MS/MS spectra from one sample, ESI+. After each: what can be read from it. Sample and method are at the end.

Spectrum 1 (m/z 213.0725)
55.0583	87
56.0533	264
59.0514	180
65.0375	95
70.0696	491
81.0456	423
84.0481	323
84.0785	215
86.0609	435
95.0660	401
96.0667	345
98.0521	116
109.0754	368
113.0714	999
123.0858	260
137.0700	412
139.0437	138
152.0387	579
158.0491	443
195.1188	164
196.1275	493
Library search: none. No confident formula. Retention 228 s.

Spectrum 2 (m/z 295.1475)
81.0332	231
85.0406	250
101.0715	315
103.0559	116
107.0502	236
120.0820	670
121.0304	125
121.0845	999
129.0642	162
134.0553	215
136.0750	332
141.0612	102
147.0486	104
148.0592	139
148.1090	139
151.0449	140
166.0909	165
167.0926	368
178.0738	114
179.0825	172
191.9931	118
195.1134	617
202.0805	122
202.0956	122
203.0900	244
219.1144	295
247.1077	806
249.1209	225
Tentatively Ala-Gly-Phe, CC(N)C(=O)NCC(=O)NC(Cc1ccccc1)C(=O)O or a related isomer (C14H19N3O4, [M+H]+). The selected precursor is its M+1 isotope peak. Retention 229 s.

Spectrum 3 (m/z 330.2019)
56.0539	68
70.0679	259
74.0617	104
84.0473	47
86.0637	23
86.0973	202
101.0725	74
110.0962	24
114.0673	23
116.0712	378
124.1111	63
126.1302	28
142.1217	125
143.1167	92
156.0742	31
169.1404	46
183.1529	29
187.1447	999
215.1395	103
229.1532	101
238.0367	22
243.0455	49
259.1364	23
Tentative composition C15H28N3O5+. The call may need more than this one scan. Retention 229 s.
Peaks: 86.0973 C5H12N+; 116.0712 C5H10NO2+; 124.1111 C8H14N+; 187.1447 C9H19N2O2+ (C6H9NO3 lost); 215.1395 C10H19N2O3+ (C5H9NO2 lost)

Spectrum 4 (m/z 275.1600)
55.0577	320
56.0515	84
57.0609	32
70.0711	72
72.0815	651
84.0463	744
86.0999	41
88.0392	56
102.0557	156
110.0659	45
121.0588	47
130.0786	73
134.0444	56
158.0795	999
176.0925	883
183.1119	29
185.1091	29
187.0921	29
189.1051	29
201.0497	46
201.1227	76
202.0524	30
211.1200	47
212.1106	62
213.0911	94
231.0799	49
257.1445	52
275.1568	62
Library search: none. No confident formula. Precursor loses C8H13NO5 to 72.0815. By mass alone: 102.0557 C4H8NO2+, 88.0392 C3H6NO2+, 72.0815 C4H10N+. Retention 229 s.

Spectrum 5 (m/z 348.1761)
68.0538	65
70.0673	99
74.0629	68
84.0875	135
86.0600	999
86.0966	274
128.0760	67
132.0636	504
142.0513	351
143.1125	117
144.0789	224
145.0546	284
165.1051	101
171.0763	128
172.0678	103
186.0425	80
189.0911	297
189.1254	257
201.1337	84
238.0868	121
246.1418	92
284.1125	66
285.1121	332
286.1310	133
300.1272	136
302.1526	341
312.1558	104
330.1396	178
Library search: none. No confident formula. Precursor loses 2 H2O to 312.1558. By mass alone: 171.0763 C7H11N2O3+, 86.0966 C5H12N+, 86.0600 C4H8NO+. Commonly read as 86.0966 (leucine or isoleucine immonium), though other structures fit. Retention 229 s.

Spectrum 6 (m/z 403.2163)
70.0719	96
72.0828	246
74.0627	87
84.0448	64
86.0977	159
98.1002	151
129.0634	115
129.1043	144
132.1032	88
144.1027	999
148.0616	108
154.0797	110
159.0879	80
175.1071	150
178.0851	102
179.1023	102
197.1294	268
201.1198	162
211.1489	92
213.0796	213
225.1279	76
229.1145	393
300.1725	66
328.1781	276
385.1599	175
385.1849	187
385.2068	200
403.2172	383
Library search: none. No confident formula. Precursor loses H2O to 385.2068. By mass alone: 144.1027 C7H14NO2+, 132.1032 C6H14NO2+, 86.0977 C5H12N+, 84.0448 C4H6NO+. Commonly read as 86.0977 (leucine or isoleucine immonium), though other structures fit. Retention 230 s.

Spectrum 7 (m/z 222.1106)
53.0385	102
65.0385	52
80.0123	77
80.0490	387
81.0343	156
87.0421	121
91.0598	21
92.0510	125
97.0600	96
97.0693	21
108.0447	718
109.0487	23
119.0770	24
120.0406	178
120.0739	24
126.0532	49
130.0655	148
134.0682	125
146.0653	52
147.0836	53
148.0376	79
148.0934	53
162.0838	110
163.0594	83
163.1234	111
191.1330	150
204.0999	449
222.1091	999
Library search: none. No confident formula. Precursor loses H2O to 204.0999. By mass alone: 81.0343 C5H5O+, 80.0490 C5H6N+, 65.0385 C5H5+, 53.0385 C4H5+. Retention 230 s.

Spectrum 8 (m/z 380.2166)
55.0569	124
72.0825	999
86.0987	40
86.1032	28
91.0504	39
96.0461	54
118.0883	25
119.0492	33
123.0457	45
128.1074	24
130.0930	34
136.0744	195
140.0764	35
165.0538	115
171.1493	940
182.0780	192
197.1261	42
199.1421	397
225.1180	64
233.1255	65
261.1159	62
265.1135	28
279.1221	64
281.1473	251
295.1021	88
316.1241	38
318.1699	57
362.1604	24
Tentative composition C17H31N3NaO5+. This ion alone may not settle the call. Retention 231 s.
Peaks: 136.0744 C6H11NNaO+; 171.1493 C9H19N2O+; 197.1261 C8H18N2NaO2+ (C9H13NO3 lost); 199.1421 C8H20N2NaO2+ (C9H11NO3 lost); 233.1255 C11H18N2NaO2+ (C6H13NO3 lost); 279.1221 C13H20NaO5+ (C4H11N3 lost); 281.1473 C12H22N2NaO4+ (C5H9NO lost); 318.1699 C16H25NNaO4+ (CH6N2O lost)

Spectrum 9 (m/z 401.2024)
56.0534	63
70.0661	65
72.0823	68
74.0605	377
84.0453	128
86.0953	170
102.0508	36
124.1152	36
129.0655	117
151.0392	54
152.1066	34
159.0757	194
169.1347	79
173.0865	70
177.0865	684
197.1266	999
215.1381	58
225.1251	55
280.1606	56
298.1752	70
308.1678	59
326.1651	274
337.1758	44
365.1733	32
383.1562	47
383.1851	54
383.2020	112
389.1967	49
Likely formula C17H28N4O7 ([M+H]+, ion C17H29N4O7+). Retention 231 s.

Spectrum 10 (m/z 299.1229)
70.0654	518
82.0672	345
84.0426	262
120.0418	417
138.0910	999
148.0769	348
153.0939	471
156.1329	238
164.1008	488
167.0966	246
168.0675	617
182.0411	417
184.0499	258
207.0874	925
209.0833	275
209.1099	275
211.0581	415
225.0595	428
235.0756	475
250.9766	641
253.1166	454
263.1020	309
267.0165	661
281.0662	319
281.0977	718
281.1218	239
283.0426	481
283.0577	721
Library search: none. No confident formula. Precursor loses 2 H2O to 263.1020. By mass alone: 70.0654 C4H8N+. Commonly read as 70.0654 (proline immonium), though other structures fit. Retention 231 s.

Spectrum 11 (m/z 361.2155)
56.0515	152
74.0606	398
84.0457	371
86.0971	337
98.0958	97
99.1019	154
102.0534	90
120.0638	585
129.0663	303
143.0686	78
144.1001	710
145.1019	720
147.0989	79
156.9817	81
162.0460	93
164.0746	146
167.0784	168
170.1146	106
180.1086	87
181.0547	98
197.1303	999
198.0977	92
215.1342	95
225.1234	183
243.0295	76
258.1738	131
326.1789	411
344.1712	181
Composition C16H30N3O6+; not identified further. The selected precursor is its M+1 isotope peak. Retention 231 s.

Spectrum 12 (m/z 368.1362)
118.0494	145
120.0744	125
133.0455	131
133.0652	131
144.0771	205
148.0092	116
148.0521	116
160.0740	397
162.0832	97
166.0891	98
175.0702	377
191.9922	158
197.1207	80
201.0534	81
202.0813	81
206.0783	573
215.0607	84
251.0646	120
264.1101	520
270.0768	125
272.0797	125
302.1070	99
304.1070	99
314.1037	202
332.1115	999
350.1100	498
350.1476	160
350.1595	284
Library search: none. No confident formula. Precursor loses 3 H2O to 314.1037. By mass alone: 118.0494 C4H8NO3+. Retention 232 s.

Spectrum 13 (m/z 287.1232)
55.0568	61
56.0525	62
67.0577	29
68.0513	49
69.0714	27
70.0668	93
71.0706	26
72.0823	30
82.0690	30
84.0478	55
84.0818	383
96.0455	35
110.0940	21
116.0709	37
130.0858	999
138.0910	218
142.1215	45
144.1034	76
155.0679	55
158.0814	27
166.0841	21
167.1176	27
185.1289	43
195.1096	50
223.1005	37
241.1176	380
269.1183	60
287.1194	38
Likely formula C12H18N2O6 ([M+H]+, ion C12H19N2O6+). Retention 232 s.
Peaks: 84.0818 C5H10N+; 130.0858 C6H12NO2+ (C6H7NO4 lost); 138.0910 C8H12NO+ (C4H7NO5 lost); 185.1289 C9H17N2O2+ (C3H2O4 lost); 241.1176 C11H17N2O4+ (CH2O2 lost)

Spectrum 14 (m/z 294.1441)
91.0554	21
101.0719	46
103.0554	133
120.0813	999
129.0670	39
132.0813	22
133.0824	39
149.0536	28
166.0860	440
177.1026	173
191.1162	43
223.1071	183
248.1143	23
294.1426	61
[M+H]+ of C14H19N3O4; probably Ala-Gly-Phe, CC(N)C(=O)NCC(=O)NC(Cc1ccccc1)C(=O)O or a near isomer. Likely class: Polypeptides. Retention 232 s.
Peaks: 101.0719 C4H9N2O+ (C10H11NO3 lost); 103.0554 C8H7+ (C6H13N3O4 lost); 120.0813 C8H10N+ (C6H10N2O4 lost); 166.0860 C9H12NO2+ (C5H8N2O2 lost); 177.1026 C10H13N2O+ (C4H7NO3 lost); 223.1071 C11H15N2O3+ (C3H5NO lost); 294.1426 C14H20N3O4+ (precursor)
Structure candidates for C14H19N3O4 [M+H]+, most likely first: 0.73 Ala-Gly-Phe, CC(N)C(=O)NCC(=O)NC(Cc1ccccc1)C(=O)O; 0.27 none of these

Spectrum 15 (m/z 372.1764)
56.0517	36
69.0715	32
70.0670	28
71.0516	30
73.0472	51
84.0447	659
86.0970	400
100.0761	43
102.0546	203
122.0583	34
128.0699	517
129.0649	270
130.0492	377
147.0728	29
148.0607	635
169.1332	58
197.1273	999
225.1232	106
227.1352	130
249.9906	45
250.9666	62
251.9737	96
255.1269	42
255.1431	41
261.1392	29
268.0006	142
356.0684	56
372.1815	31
Likely formula C16H25N3O7 ([M+H]+, ion C16H26N3O7+). Retention 232 s.
Peaks: 84.0447 C4H6NO+; 86.0970 C5H12N+; 100.0761 C5H10NO+; 102.0546 C4H8NO2+; 128.0699 C6H10NO2+; 129.0649 C5H9N2O2+; 130.0492 C5H8NO3+; 148.0607 C5H10NO4+; 169.1332 C9H17N2O+; 225.1232 C11H17N2O3+ (C5H9NO4 lost); 255.1431 C10H23O7+ (C6H3N3 lost); 372.1815 C16H26N3O7+ (precursor)

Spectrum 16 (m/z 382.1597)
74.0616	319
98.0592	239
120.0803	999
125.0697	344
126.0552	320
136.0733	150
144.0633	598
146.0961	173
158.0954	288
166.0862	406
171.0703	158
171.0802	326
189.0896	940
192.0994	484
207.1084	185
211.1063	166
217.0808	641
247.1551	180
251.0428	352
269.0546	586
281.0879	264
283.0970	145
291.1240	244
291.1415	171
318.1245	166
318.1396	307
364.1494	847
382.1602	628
Tentative composition C17H24N3O7+. Retention 233 s.
Peaks: 98.0592 C5H8NO+; 120.0803 C8H10N+; 126.0552 C6H8NO2+; 146.0961 C10H12N+; 166.0862 C9H12NO2+; 171.0802 C12H11O+; 189.0896 C10H11N3O+•; 217.0808 C8H13N2O5+ (C9H11NO2 lost); 251.0428 C11H9NO6+•; 269.0546 C14H9N2O4+ (C3H15NO3 lost); 281.0879 C13H15NO6+•; 283.0970 C15H13N3O3+•; 291.1240 C16H19O5+ (CH5N3O2 lost); 364.1494 C17H22N3O6+ (H2O lost); 382.1602 C17H24N3O7+ (precursor)
Structure candidates for C17H23N3O7 [M+H]+, most likely first: 0.10 Ser-Glu-Phe, NC(CO)C(=O)NC(CCC(=O)O)C(=O)NC(Cc1ccccc1)C(=O)O; 0.07 Thr-Asp-Phe, CC(O)C(N)C(=O)NC(CC(=O)O)C(=O)NC(Cc1ccccc1)C(=O)O; 0.83 none of these

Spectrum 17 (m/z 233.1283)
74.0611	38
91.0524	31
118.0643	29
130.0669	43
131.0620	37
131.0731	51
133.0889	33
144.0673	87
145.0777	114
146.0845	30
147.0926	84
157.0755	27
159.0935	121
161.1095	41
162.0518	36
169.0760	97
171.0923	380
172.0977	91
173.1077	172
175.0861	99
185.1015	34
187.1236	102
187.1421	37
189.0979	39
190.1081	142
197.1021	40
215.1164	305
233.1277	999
Tentative composition C13H17N2O2+. The call may need more than this one scan. Retention 233 s.
Peaks: 74.0611 C3H8NO+ (C10H9NO lost); 118.0643 C8H8N+ (C5H9NO2 lost); 131.0731 C9H9N+•; 147.0926 C9H11N2+ (C4H6O2 lost); 157.0755 C10H9N2+ (C3H8O2 lost); 169.0760 C11H9N2+ (C2H8O2 lost); 171.0923 C11H11N2+ (C2H6O2 lost); 173.1077 C11H13N2+ (C2H4O2 lost); 175.0861 C10H11N2O+ (C3H6O lost); 187.1236 C12H15N2+ (CH2O2 lost); 233.1277 C13H17N2O2+ (precursor)
Structure candidates for C13H16N2O2 [M+H]+, most likely first: 0.31 Pirmagrel, O=C(O)CCCCCc1cccc2cncn12; 0.04 6-(1H-benzimidazol-2-yl)hexanoic acid, O=C(O)CCCCCc1nc2ccccc2[nH]1; 0.65 none of these

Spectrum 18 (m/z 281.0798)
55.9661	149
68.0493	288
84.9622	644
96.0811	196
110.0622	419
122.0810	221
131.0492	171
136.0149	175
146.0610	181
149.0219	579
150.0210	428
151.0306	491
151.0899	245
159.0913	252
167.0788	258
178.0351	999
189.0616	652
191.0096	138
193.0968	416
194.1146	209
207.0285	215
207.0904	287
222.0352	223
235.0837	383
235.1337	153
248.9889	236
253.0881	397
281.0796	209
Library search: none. No confident formula. By mass alone: 159.0913 C10H11N2+, 122.0810 C4H12NO3+, 96.0811 C6H10N+, 68.0493 C4H6N+. Commonly read as 159.0913 (tryptophan immonium), though other structures fit. Retention 233 s.

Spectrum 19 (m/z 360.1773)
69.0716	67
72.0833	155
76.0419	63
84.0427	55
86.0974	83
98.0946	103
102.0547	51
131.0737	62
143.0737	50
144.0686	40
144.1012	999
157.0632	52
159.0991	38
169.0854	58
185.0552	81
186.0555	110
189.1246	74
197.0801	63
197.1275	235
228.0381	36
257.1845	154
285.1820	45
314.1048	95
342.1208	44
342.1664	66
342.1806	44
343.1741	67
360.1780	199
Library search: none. Formula candidates: C15H26N3O7+, score 0.13. By mass alone: 102.0547 C4H8NO2+, 86.0974 C5H12N+. Retention 233 s.

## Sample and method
Source given for the study: vinegar
Instrument: Agilent 5977B,  TripleTOF5600
Sample: material: commercial vinegar
Dataset: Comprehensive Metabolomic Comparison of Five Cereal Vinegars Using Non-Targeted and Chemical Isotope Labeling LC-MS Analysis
